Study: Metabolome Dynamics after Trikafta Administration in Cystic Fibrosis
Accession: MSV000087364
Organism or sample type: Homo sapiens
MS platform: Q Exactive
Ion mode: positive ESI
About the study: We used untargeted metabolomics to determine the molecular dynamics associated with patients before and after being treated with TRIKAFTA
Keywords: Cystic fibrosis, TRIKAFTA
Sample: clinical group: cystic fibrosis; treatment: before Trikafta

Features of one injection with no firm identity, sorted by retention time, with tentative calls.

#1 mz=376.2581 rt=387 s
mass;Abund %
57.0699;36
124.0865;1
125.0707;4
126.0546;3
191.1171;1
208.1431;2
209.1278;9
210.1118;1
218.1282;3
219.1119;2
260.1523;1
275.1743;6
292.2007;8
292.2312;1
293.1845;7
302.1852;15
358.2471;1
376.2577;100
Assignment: [M+H]+ of C21H33N3O3, probably CC(C)(C)C(=O)Nc1cc(NC(=O)C(C)(C)C)cc(NC(=O)C(C)(C)C)c1. Class: Benzene and substituted derivatives.
Possible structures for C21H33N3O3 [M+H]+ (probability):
- 75% CC(C)(C)C(=O)Nc1cc(NC(=O)C(C)(C)C)cc(NC(=O)C(C)(C)C)c1
- 25% not listed
Annotated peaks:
- 57.0699 = C4H9+ (piece *C(C)(C)C)
- 125.0707 = C6H9N2O+
- 126.0546 = C6H8NO2+
- 208.1431 = C11H18N3O+
- 209.1278 = C11H17N2O2+
- 218.1282 = C12H16N3O+
- 219.1119 = C12H15N2O2+
- 275.1743 = C16H23N2O2+ (piece *c1cc(NC(=O)C(C)(C)C)cc(NC(=O)C(C)(C)C)c1)
- 292.2007 = C16H26N3O2+ (piece *Nc1cc(NC(=O)C(C)(C)C)cc(NC(=O)C(C)(C)C)c1)
- 293.1845 = C16H25N2O3+ (C5H9N lost)
- 302.1852 = C17H24N3O2+ (C4H10O lost)
- 376.2577 = precursor

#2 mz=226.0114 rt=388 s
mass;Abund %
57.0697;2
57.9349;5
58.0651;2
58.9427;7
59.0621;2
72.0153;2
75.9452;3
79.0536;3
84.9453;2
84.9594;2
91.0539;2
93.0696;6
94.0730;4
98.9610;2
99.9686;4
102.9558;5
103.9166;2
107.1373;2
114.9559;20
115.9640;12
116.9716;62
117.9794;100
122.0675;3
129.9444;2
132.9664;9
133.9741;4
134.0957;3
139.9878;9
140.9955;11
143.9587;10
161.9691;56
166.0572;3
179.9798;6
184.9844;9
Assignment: Likely inorganic or metal-containing ion.

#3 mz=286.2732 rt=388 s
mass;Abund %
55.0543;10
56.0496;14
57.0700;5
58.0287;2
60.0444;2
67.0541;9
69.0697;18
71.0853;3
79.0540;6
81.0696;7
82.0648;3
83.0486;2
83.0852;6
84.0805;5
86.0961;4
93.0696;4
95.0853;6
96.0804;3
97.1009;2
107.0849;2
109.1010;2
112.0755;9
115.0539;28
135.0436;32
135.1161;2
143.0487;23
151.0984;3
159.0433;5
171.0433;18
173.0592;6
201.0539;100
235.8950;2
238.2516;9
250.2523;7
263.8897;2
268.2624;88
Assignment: Likely formula C17H35NO2 ([M+H]+, ion C17H36NO2+).

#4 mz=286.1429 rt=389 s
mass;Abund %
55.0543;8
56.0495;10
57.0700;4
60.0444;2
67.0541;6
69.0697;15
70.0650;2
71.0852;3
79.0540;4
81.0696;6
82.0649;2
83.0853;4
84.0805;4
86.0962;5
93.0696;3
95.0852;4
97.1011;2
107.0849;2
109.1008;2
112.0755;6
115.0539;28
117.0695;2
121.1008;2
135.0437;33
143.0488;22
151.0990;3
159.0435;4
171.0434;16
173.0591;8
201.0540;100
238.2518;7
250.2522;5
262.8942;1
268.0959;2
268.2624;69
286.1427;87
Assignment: [M+H]+ of C17H19NO3; best candidate, uncertain: Piperine, O=C(C=CC=Cc1ccc2c(c1)OCO2)N1CCCCC1. Class: Benzodioxoles.
Possible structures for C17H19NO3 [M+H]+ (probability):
- 62% Piperine, O=C(C=CC=Cc1ccc2c(c1)OCO2)N1CCCCC1
- 4% CC1CCCN1C(=O)C=CC=Cc1ccc2c(c1)OCO2
- 3% O=C(C=CC=Cc1cccc2c1OCO2)N1CCCCC1
- 31% not listed
Annotated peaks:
- 55.0543 = C4H7+
- 56.0495 = C3H6N+
- 67.0541 = C5H7+
- 69.0697 = C5H9+
- 79.0540 = C6H7+
- 81.0696 = C6H9+
- 83.0853 = C6H11+
- 84.0805 = C5H10N+
- 86.0962 = C5H12N+
- 95.0852 = C7H11+
- 112.0755 = C6H10NO+
- 115.0539 = C9H7+
- 135.0437 = C8H7O2+
- 143.0488 = C10H7O+
- 171.0434 = C11H7O2+
- 173.0591 = C11H9O2+
- 201.0540 = C12H9O3+ (C5H11N lost)
- 286.1427 = precursor

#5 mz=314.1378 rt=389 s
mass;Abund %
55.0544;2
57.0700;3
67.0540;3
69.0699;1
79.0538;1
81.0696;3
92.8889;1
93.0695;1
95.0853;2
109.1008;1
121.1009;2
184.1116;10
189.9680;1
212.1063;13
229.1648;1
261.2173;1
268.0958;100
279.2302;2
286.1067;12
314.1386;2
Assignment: [M+H]+ of C18H19NO4, probably Coumarin 314, CCOC(=O)c1cc2cc3c4c(c2oc1=O)CCCN4CCC3. Class: Coumarins and derivatives.
Possible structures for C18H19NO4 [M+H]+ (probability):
- 89% Coumarin 314, CCOC(=O)c1cc2cc3c4c(c2oc1=O)CCCN4CCC3
- 11% not listed
Annotated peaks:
- 184.1116 = C13H14N+
- 212.1063 = C14H14NO+
- 268.0958 = C16H14NO3+ (C2H6O lost)
- 286.1067 = C16H16NO4+ (C2H4 lost)
- 314.1386 = precursor

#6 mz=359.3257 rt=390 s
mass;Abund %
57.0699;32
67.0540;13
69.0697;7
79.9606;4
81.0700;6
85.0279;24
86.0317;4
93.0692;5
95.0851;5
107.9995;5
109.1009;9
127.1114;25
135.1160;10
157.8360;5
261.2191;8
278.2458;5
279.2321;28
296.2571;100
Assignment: Ion formula probably C20H43N2O3+. The call may need more than this one scan.
Annotated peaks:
- 57.0699 = C4H9+
- 67.0540 = C5H7+
- 69.0697 = C5H9+
- 81.0700 = C6H9+
- 85.0279 = C4H5O2+
- 93.0692 = C7H9+
- 95.0851 = C7H11+
- 109.1009 = C8H13+
- 127.1114 = C8H15O+
- 135.1160 = C10H15+
- 278.2458 = C18H32NO+ (C2H11NO2 lost)
- 296.2571 = C18H34NO2+ (C2H9NO lost)

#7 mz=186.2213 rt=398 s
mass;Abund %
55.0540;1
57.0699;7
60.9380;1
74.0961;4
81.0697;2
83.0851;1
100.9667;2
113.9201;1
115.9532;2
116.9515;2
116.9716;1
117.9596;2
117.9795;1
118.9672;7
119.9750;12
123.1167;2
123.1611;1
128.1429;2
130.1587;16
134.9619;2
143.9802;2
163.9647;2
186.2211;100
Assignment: Composition C12H28N+; not identified further.

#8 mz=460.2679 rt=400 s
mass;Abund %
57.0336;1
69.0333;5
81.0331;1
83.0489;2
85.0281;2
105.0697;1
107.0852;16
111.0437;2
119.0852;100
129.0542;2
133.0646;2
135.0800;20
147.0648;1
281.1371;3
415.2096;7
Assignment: Formula candidates: C26H38NO6+, score 0.85. If C26H38NO6+: peaks explained: 415.2096 C24H31O6+, 135.0800 C9H11O+, 119.0852 C9H11+, 107.0852 C8H11+, 69.0333 C4H5O+. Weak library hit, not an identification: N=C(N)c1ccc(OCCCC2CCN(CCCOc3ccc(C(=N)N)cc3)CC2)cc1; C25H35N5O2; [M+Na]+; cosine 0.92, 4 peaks.

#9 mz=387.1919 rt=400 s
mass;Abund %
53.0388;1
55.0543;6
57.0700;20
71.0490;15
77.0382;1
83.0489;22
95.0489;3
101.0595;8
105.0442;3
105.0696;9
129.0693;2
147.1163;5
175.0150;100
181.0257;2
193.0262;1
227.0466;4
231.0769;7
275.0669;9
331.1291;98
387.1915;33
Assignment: Ion formula probably C21H27N2O5+.
Annotated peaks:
- 55.0543 = C4H7+
- 57.0700 = C4H9+
- 71.0490 = C4H7O+
- 83.0489 = C5H7O+
- 101.0595 = C5H9O2+
- 105.0696 = C8H9+
- 147.1163 = C11H15+
- 331.1291 = C17H19N2O5+ (C4H8 lost)
- 387.1915 = precursor

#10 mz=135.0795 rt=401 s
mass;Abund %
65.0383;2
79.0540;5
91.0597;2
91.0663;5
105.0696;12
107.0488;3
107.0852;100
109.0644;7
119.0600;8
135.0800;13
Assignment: Likely formula C9H10O ([M+H]+, ion C9H11O+).
Possible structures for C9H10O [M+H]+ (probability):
- 15% 3,4-Dimethylbenzaldehyde, Cc1ccc(C=O)cc1C
- 7% 2,4-Dimethylbenzaldehyde, Cc1ccc(C=O)c(C)c1
- 4% 3,5-Dimethylbenzaldehyde, Cc1cc(C)cc(C=O)c1
- 74% not listed
Annotated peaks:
- 79.0540 = C6H7+ (C3H4O lost)
- 105.0696 = C8H9+ (CH2O lost)
- 107.0852 = C8H11+ (CO lost)
- 109.0644 = C7H9O+ (C2H2 lost)
- 135.0800 = precursor

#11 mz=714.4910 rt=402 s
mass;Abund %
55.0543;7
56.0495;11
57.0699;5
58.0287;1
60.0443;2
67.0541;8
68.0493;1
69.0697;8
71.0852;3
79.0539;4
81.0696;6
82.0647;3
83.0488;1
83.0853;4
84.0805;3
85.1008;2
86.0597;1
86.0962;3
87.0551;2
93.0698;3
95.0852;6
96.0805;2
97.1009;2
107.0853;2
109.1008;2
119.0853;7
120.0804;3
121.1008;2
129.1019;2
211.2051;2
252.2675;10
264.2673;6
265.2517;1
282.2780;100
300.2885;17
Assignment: Low-mass fragments fit 119.0853 C9H11+, 95.0852 C7H11+, 81.0696 C6H9+, 69.0697 C5H9+, 67.0541 C5H7+, 56.0495 C3H6N+, 55.0543 C4H7+. Formula candidates: C42H68NO8+, score 0.35. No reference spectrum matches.

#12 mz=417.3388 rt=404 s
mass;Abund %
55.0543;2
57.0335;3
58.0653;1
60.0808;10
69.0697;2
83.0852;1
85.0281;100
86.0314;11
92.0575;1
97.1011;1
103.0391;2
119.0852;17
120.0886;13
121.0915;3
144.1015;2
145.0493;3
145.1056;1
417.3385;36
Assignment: A weak lead: CAR 16:0;O, C23H45NO5, [M+H]+. What was isolated is the M+1 isotope of that ion.

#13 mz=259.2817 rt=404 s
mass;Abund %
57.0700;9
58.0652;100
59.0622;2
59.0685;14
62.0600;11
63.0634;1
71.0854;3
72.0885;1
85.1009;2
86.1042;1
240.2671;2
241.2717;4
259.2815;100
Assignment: Low-mass fragments fit 58.0652 C3H8N+, 57.0700 C4H9+. Formula: undetermined. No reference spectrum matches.

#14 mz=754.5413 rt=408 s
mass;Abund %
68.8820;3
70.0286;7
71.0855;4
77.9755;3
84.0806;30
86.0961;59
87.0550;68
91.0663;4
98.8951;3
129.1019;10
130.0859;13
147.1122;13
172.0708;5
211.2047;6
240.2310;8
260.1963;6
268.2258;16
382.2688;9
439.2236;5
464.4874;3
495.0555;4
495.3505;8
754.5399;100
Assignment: Likely formula C38H71N7O8 ([M+H]+, ion C38H72N7O8+).
Annotated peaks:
- 70.0286 = C3H4NO+
- 71.0855 = C5H11+
- 84.0806 = C5H10N+
- 86.0961 = C5H12N+
- 87.0550 = C3H7N2O+
- 129.1019 = C6H13N2O+
- 130.0859 = C6H12NO2+
- 147.1122 = C6H15N2O2+
- 172.0708 = C6H10N3O3+
- 211.2047 = C14H27O+
- 240.2310 = C15H30NO+
- 260.1963 = C12H26N3O3+
- 268.2258 = C16H30NO2+
- 754.5399 = precursor

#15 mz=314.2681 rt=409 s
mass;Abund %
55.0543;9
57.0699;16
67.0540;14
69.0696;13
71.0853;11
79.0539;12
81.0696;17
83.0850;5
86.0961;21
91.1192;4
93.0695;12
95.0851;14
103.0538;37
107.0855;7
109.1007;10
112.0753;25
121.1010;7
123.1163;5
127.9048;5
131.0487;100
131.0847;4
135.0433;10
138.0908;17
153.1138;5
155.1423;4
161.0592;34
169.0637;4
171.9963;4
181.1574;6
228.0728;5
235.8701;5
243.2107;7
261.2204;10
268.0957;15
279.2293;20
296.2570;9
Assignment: Composition C18H36NO3+; not identified further. Class: Fatty Acyls.
Annotated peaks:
- 55.0543 = C4H7+
- 57.0699 = C4H9+
- 67.0540 = C5H7+
- 69.0696 = C5H9+
- 71.0853 = C5H11+
- 79.0539 = C6H7+
- 81.0696 = C6H9+
- 83.0850 = C6H11+
- 93.0695 = C7H9+
- 95.0851 = C7H11+
- 103.0538 = C8H7+
- 107.0855 = C8H11+
- 109.1007 = C8H13+
- 121.1010 = C9H13+
- 123.1163 = C9H15+
- 131.0847 = C10H11+
- 155.1423 = C10H19O+
- 181.1574 = C12H21O+
- 243.2107 = C18H27+ (H9NO3 lost)
- 261.2204 = C18H29O+ (2 H2O + NH3 lost)
- 296.2570 = C18H34NO2+ (H2O lost)

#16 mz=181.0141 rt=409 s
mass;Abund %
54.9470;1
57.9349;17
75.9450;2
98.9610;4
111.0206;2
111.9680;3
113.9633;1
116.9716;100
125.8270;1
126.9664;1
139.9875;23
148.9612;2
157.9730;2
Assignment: Likely inorganic or metal-containing ion.
